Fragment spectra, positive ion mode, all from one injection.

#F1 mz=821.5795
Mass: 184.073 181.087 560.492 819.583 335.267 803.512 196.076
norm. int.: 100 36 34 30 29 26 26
Ion C46H82N2O8P+, likely [M+NH4]+ of C46H78NO8P; structure open. Eluted at 717 s.
Fragment ions: 181.087 C10H13O3+ | 184.073 C5H15NO4P+ | 196.076 C13H10NO+

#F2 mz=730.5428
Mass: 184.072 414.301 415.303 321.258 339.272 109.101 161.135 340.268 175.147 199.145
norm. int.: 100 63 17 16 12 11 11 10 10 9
Best ion formula, uncertain: C40H77NO8P+. Eluted at 731 s.
Fragment ions: 109.101 C8H13+ | 175.147 C13H19+ | 184.072 C5H15NO4P+ | 414.301 C19H45NO6P+

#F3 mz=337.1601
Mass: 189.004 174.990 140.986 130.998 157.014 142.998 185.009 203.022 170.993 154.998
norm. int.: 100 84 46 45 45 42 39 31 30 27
Likely metal adduct ion. Eluted at 549 s.

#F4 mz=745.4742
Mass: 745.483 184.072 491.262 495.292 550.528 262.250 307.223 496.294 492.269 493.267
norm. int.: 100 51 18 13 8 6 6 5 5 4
Tentatively the lipid PS 32:4 (C38H66NO10P, [M+NH4]+). Eluted at 748 s.
Fragment ions: 184.072 C5H15NO4P+ | 262.250 C18H32N+ | 307.223 C14H31N2O5+ | 492.269 C23H43NO8P+ | 745.483 C38H70N2O10P+ (precursor)

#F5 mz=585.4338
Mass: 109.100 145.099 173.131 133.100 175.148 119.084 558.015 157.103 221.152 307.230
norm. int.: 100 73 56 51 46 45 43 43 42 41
Ion C40H57O3+, likely [M+H]+ of C40H56O3; structure open. Class: Prenol lipids. Eluted at 635 s.
Chance of each structure for C40H56O3 [M+H]+: 0.24 Antheraxanthin, CC(C=CC=C(C)C=CC1=C(C)CC(O)CC1(C)C)=CC=CC=C(C)C=CC=C(C)C=CC12OC1(C)CC(O)CC2(C)C | 0.21 capsanthin, CC(C=CC=C(C)C=CC(=O)C1(C)CC(O)CC1(C)C)=CC=CC=C(C)C=CC=C(C)C=CC1=C(C)CC(O)CC1(C)C | 0.04 CC(=O)CCCC(C)(C)C(=O)C=CC(C)=CC=CC(C)=CC=CC=C(C)C=CC=C(C)C=CC12OC1(C)CCCC2(C)C | 0.51 other
Fragment ions: 109.100 C8H13+ | 119.084 C9H11+ | 133.100 C10H13+ | 145.099 C11H13+ | 157.103 C12H13+ | 173.131 C13H17+ | 175.148 C13H19+ | 221.152 C14H21O2+

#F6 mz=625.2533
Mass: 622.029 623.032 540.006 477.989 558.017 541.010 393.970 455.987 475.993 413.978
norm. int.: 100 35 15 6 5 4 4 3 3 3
Best ion formula, uncertain: C36H37N2O8+. A better scan would help confirm this. Some main peaks are unassigned, so the spectrum may be mixed. Eluted at 543 s.

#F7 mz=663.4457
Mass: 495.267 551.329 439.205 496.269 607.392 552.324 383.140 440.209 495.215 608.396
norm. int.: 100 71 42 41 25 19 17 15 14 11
Likely Tris(2,4-di-tert-butylphenyl)phosphate, CC(C)(C)c1ccc(OP(=O)(Oc2ccc(C(C)(C)C)cc2C(C)(C)C)Oc2ccc(C(C)(C)C)cc2C(C)(C)C)c(C(C)(C)C)c1 (C42H63O4P, [M+H]+). Class: Organic phosphoric acids and derivatives. Eluted at 940 s.
Chance of each structure for C42H63O4P [M+H]+: 0.84 Tris(2,4-di-tert-butylphenyl)phosphate, CC(C)(C)c1ccc(OP(=O)(Oc2ccc(C(C)(C)C)cc2C(C)(C)C)Oc2ccc(C(C)(C)C)cc2C(C)(C)C)c(C(C)(C)C)c1 | 0.16 other
Fragment ions: 383.140 C22H24O4P+ | 439.205 C26H32O4P+ | 495.267 C30H40O4P+ (C12H24 lost) | 551.329 C34H48O4P+ (C8H16 lost) | 607.392 C38H56O4P+ (C4H8 lost)

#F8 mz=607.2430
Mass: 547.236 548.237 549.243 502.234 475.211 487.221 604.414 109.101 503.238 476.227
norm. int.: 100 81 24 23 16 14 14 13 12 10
Best ion formula, uncertain: C36H35N2O7+. Another ion of the same compound would help confirm this. Eluted at 543 s.
Fragment ions: 109.101 C8H13+ | 475.211 C29H31O6+ (C7H4N2O lost) | 476.227 C32H30NO3+ (C4H5NO4 lost) | 502.234 C34H32NO3+ (C2H3NO4 lost) | 548.237 C35H34NO5+ (CHNO2 lost)

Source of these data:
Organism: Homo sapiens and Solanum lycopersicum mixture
Acquired on: maXis
Sample metadata: extract: 70/30 methanol/water, SPE Oasis HLB; material: mixture of human serum (NIST SRM 1950), human fecal extracts and tomato seedling extract; serum percent: 0
Data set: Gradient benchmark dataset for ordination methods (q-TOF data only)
